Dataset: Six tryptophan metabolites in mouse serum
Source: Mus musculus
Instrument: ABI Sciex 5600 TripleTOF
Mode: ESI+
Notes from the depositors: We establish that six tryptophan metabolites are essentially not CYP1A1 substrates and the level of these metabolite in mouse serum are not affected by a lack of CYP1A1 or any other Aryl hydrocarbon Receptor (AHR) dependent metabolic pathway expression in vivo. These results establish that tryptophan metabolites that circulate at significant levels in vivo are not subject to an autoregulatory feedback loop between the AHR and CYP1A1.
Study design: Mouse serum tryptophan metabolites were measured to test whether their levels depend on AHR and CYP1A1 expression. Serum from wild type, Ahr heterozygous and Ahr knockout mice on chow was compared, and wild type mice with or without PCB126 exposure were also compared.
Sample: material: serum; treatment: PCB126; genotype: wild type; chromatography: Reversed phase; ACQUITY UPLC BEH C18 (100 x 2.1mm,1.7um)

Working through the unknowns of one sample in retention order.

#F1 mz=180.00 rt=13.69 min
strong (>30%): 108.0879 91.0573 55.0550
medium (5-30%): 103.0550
Likely inorganic or metal-containing ion. This scan alone may not settle the call. Estimated probability 0.78.

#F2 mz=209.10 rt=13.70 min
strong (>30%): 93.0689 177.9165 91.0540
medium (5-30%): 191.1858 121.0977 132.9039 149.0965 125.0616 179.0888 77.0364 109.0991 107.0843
Likely inorganic or metal-containing ion. This scan alone may not settle the call. Estimated probability 0.78.

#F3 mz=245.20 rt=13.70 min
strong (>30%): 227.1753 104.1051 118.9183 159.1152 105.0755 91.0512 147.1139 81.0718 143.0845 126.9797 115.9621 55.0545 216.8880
Likely inorganic or metal-containing ion. This scan alone may not settle the call. Estimated probability 0.78.

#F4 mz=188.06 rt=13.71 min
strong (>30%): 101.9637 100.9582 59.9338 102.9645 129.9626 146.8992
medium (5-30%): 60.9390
Likely inorganic or metal-containing ion. Estimated probability 0.80.

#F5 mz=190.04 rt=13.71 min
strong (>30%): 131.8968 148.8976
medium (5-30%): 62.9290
Likely inorganic or metal-containing ion. This scan alone may not settle the call. Estimated probability 0.78.

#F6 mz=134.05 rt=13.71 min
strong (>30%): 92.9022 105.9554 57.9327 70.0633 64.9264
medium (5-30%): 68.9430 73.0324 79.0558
Likely inorganic or metal-containing ion. This scan alone may not settle the call. Estimated probability 0.78.

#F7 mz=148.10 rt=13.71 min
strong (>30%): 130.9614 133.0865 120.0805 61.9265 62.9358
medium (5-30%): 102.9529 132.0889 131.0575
Likely inorganic or metal-containing ion. This scan alone may not settle the call. Estimated probability 0.78.

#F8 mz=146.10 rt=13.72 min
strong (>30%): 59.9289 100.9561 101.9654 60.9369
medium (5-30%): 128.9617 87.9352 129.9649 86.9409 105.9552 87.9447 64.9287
Likely inorganic or metal-containing ion. Estimated probability 0.80.

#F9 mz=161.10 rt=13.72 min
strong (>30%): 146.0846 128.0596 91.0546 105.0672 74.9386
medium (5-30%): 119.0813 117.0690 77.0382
No confident match or formula.

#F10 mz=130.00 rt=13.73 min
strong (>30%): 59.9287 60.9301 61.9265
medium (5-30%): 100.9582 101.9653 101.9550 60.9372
Likely inorganic or metal-containing ion. Estimated probability 0.80.

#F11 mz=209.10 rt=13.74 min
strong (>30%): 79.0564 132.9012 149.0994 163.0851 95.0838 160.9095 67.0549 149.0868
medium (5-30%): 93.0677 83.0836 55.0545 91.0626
Likely inorganic or metal-containing ion. This scan alone may not settle the call. Estimated probability 0.78.

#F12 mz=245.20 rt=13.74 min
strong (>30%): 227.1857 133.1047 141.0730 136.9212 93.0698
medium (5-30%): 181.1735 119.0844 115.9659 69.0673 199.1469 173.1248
Likely inorganic or metal-containing ion. This scan alone may not settle the call. Estimated probability 0.78.

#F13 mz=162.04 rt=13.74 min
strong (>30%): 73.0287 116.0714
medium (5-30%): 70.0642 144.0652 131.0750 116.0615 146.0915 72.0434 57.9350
Unknown.

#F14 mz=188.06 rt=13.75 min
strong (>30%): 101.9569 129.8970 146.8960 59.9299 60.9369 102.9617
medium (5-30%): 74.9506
Likely inorganic or metal-containing ion. Estimated probability 0.80.

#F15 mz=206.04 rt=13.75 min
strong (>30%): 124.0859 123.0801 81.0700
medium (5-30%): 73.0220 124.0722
Not annotated.

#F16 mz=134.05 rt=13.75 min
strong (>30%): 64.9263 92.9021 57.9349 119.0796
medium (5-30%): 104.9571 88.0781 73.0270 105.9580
Likely inorganic or metal-containing ion. Estimated probability 0.80.
